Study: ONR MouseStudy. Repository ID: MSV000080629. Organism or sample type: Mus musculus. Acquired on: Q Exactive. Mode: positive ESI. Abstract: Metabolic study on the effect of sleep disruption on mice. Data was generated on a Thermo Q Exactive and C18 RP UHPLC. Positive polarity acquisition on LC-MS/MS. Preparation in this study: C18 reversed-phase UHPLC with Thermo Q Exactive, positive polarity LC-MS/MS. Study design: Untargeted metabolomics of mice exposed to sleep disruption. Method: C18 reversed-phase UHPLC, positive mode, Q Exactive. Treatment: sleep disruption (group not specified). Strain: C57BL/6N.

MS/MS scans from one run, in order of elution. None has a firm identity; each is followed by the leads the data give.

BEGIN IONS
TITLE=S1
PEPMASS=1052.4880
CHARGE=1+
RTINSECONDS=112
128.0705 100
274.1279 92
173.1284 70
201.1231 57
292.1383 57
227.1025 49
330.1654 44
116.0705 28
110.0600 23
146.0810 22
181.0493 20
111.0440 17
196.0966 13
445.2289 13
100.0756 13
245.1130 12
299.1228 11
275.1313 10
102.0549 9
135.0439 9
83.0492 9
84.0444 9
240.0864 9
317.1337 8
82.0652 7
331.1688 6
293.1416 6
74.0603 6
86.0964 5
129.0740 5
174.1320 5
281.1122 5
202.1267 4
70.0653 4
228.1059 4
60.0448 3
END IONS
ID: Fragments with one fitting formula: 146.0810 C6H12NO3+, 116.0705 C5H10NO2+, 102.0549 C4H8NO2+, 86.0964 C5H12N+, 84.0444 C4H6NO+, 83.0492 C5H7O+, 82.0652 C5H8N+, 74.0603 C3H8NO+. No formula scored well. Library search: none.

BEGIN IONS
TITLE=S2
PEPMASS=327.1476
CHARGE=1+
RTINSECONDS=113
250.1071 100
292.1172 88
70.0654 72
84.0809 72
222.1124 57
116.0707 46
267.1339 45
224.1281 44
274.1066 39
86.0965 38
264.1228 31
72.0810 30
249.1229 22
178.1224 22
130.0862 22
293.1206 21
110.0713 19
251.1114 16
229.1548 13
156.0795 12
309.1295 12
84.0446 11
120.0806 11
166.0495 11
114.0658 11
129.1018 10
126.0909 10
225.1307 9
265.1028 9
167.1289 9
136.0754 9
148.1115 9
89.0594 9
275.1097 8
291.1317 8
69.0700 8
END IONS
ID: Fragments with one fitting formula: 167.1289 C8H15N4+, 148.1115 C10H14N+, 120.0806 C8H10N+, 116.0707 C5H10NO2+, 114.0658 C4H8N3O+, 89.0594 C4H9O2+, 86.0965 C5H12N+, 84.0809 C5H10N+, 84.0446 C4H6NO+, 72.0810 C4H10N+, 70.0654 C4H8N+, 69.0700 C5H9+. Often a marker: 86.0965 (leucine or isoleucine immonium), 84.0809 (lysine or pipecolate immonium), 70.0654 (proline immonium); isomers are possible. No formula scored well. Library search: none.

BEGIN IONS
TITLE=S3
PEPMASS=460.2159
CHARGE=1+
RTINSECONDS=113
202.1072 100 C9H16NO4+
260.1126 72 C11H18NO6+
460.2169 57 precursor
70.0654 55 C4H8N+
84.0808 54 C5H10N+
86.0965 53 C5H12N+
123.1167 45 C9H15+
116.0706 41 C5H10NO2+
72.0810 34 C4H10N+
145.0495 17 C6H9O4+
84.0446 16 C4H6NO+
203.0543 16 C8H11O6+
81.0701 15 C6H9+
110.0715 15
130.0866 14 C6H12NO2+
129.1021 11
120.0809 10 C8H10N+
74.0602 8 C3H8NO+
136.0758 8 C8H10NO+
102.0911 8 C5H12NO+
261.1164 5
86.0602 5 C4H8NO+
60.0449 5 C2H6NO+
203.1100 4
56.0500 4 C3H6N+
140.0692 4
156.0766 4
99.0439 4
58.0656 4
124.1203 4
136.0616 4
127.0397 4
201.1230 4
130.0494 3
88.0393 3
152.0703 3
END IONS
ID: Tentative composition C21H34NO10+.

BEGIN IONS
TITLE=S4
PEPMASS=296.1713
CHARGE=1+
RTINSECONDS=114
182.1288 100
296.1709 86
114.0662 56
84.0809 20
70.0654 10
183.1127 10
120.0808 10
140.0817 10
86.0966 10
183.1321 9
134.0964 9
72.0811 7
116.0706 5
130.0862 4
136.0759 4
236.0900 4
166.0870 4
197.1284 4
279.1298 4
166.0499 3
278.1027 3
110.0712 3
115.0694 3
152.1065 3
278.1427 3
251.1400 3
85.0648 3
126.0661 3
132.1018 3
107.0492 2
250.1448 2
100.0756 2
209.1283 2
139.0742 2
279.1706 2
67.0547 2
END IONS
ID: Fragments with one fitting formula: 140.0817 C6H10N3O+, 86.0966 C5H12N+, 84.0809 C5H10N+, 72.0811 C4H10N+, 70.0654 C4H8N+. Often a marker: 84.0809 (lysine or pipecolate immonium); isomers are possible. Formula candidates: C13H22N5O3+, score 0.33. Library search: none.

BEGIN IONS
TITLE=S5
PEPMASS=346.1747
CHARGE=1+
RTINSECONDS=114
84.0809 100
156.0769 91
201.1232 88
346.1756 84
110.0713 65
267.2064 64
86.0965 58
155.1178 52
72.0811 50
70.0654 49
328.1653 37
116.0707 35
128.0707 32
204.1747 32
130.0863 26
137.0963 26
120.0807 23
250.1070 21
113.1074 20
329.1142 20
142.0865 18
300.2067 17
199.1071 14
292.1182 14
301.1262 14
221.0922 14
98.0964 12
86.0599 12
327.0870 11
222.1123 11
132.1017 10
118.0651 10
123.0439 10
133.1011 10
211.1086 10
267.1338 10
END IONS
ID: Losses from the precursor: H2O to 328.1653. Fragments with one fitting formula: 142.0865 C7H12NO2+, 137.0963 C9H13O+, 128.0707 C6H10NO2+, 120.0807 C8H10N+, 118.0651 C8H8N+, 116.0707 C5H10NO2+, 113.1074 C6H13N2+, 98.0964 C6H12N+, 86.0965 C5H12N+, 86.0599 C4H8NO+, 84.0809 C5H10N+, 72.0811 C4H10N+, 70.0654 C4H8N+. Often a marker: 120.0807 (phenylalanine immonium), 86.0965 (leucine or isoleucine immonium), 84.0809 (lysine or pipecolate immonium); isomers are possible. Formula candidates: C18H24N3O4+, score 0.24. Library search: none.

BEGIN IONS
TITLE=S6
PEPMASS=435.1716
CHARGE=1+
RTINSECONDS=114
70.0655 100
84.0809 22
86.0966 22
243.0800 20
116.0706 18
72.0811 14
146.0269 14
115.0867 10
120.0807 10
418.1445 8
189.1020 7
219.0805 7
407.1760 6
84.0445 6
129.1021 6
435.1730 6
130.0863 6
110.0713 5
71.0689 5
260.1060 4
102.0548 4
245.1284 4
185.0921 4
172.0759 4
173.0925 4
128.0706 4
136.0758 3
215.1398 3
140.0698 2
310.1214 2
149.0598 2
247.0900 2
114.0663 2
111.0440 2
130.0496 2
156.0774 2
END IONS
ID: Fragments with one fitting formula: 120.0807 C8H10N+, 116.0706 C5H10NO2+, 115.0867 C5H11N2O+, 86.0966 C5H12N+, 84.0809 C5H10N+, 84.0445 C4H6NO+, 72.0811 C4H10N+, 70.0655 C4H8N+. Often a marker: 86.0966 (leucine or isoleucine immonium), 84.0809 (lysine or pipecolate immonium), 70.0655 (proline immonium); isomers are possible. Formula candidates: C28H23N2O3+, score 0.23; C20H27N4O5S+, score 0.13. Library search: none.

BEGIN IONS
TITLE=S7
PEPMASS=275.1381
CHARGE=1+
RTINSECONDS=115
70.0654 100 C4H8N+
266.0333 32
275.1374 29 precursor
248.0229 15
84.0809 15 C5H10N+
139.0864 12 C7H11N2O+
86.0965 10 C5H12N+
257.1276 9 C15H17N2O2+
201.0658 7 C11H9N2O2+
238.1439 7
220.0283 6
72.0810 6 C4H10N+
116.0704 6 C5H10NO2+
85.0648 6 C5H9O+
220.1341 5 C13H18NO2+
230.1746 5
144.0802 5 C10H10N+
151.0752 5 C9H11O2+
91.0540 5 C7H7+
105.0700 5 C8H9+
71.0686 4
188.0706 4
256.1938 4
118.0645 4
132.0802 4
84.0442 4
67.0543 4
88.0389 4
130.0857 3
257.0842 3
197.0793 3
146.0594 3
133.0639 3
81.0697 3
182.1167 3
173.0699 3
END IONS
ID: Ion C15H19N2O3+, likely [M+H]+ of C15H18N2O3; structure open. This scan alone may not settle the call.

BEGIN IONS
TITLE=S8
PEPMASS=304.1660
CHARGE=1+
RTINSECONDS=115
72.0811 100 C4H10N+
188.0706 95 C11H10NO2+
269.1741 89
144.1020 66 C7H14NO2+
205.0973 64 C11H13N2O2+
84.0809 29 C5H10N+
233.1537 27 C15H21O2+
251.1637 25 C13H21N3O2+•
86.0966 23 C5H12N+
304.1664 21 precursor
180.1018 20 C10H14NO2+
270.1778 18
118.0499 18 C4H8NO3+
144.1383 17 C8H18NO+
70.0655 16 C4H8N+
116.0707 11 C5H10NO2+
135.0805 11 C9H11O+
159.0918 10 C10H11N2+
107.0856 10 C8H11+
193.1215 10 C12H17O2+
146.0600 10 C9H8NO+
81.0700 10 C6H9+
189.0746 10
287.0984 10
123.0440 9 C7H7O2+
95.0855 9 C7H11+
55.0548 9 C4H7+
175.1109 9 C12H15O+
133.1009 9
206.1011 9
179.1064 8 C11H15O2+
93.0700 8 C7H9+
145.1031 8
191.1428 8 C13H19O+
173.1328 8 C13H17+
215.1418 7
END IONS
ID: Likely Val-trp, CC(C)C(N)C(=O)NC(Cc1c[nH]c2ccccc12)C(=O)O or a close isomer (C16H21N3O3, [M+H]+). Class: Carboxylic acids and derivatives.
Possible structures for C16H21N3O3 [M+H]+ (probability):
- 0.78 Val-trp, CC(C)C(N)C(=O)NC(Cc1c[nH]c2ccccc12)C(=O)O
- 0.04 2-(2-aminopentanoylamino)-3-(1H-indol-3-yl)propanoic acid, CCCC(N)C(=O)NC(Cc1c[nH]c2ccccc12)C(=O)O
- 0.18 none of these
